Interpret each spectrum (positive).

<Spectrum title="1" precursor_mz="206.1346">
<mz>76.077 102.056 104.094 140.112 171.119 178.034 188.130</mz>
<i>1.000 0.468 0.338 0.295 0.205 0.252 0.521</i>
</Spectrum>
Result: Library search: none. No confident formula. Retention 298 s.

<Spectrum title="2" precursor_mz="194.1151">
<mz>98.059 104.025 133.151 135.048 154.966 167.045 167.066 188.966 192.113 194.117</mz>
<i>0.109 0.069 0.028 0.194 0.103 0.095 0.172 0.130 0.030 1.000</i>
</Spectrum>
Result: Ion formula probably C11H16NO2+. This scan alone may not settle the call. Retention 317 s.

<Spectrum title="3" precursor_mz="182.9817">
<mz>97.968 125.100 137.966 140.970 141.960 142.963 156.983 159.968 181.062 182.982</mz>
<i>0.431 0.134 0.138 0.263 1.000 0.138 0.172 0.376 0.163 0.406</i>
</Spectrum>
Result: Likely inorganic or metal-containing ion. This scan alone may not settle the call. (p = 0.68). Retention 342 s.

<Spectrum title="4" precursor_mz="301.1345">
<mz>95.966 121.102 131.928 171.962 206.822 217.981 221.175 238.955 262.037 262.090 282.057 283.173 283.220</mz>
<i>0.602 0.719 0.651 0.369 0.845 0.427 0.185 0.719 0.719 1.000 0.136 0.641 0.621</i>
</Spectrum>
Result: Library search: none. No confident formula. Precursor loses SO3 to 221.175. Retention 380 s.

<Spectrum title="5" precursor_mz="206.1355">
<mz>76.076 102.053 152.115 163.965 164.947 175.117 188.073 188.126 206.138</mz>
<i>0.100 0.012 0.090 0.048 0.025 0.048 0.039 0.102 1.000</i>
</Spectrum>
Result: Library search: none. No confident formula. Precursor loses H2O to 188.126. Retention 387 s.

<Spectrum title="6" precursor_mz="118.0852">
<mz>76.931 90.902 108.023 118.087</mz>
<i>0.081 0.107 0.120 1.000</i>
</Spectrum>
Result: Ion formula probably C5H12NO2+. Retention 394 s.

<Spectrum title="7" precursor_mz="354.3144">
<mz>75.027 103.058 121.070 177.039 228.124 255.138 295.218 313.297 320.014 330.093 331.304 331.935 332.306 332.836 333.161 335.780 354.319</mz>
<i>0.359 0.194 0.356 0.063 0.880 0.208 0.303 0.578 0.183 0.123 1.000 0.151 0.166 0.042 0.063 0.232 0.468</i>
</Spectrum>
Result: Ion formula probably C23H41NNa+. Another ion of the same compound would help confirm this. Much of the strong signal is not assigned to this ion. Retention 394 s.

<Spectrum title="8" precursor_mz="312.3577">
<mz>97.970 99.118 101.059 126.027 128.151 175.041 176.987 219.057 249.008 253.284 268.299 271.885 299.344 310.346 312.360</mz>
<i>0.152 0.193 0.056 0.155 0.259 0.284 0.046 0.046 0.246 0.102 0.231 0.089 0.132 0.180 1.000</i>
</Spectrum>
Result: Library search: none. No confident formula. Precursor loses C3H9N to 253.284. Retention 400 s.

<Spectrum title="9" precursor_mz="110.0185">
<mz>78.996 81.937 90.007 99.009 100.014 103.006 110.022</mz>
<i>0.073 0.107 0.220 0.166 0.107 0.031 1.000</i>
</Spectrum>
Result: Probably not a sample metabolite as such: magnesium adduct ion, MgC2H7O2Na+. This scan alone may not settle the call. (p = 0.79). Retention 402 s.

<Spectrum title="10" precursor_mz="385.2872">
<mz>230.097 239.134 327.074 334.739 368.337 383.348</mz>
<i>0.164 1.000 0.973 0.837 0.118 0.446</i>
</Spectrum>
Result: Ion formula probably C20H42NaO5+. Another ion of the same compound would help confirm this. Retention 403 s.

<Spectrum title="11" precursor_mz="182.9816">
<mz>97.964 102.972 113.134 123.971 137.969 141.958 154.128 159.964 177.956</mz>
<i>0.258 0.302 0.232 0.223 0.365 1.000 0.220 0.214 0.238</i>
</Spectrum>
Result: Likely inorganic or metal-containing ion. This scan alone may not settle the call. (p = 0.72). Retention 411 s.

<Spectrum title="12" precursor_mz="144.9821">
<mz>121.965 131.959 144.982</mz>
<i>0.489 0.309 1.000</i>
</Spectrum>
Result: Ion formula probably C5H2N2NaS+. This scan alone may not settle the call. Retention 416 s.

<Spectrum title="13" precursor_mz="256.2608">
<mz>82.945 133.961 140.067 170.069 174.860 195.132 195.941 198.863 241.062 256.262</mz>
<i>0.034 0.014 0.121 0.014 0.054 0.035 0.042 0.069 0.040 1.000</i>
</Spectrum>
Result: Ion formula probably C16H34NO+. This scan alone may not settle the call. Retention 424 s.

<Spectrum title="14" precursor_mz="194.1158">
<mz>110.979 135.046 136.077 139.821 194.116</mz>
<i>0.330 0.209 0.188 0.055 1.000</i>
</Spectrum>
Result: Ion formula probably C11H16NO2+. This scan alone may not settle the call. Retention 426 s.

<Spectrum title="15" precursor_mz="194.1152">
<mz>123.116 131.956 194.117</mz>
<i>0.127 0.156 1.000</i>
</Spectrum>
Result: Ion formula probably C11H16NO2+. This scan alone may not settle the call. Retention 464 s.

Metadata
Acquired on: maXis
This injection: run type: blank
Title: skin swabs
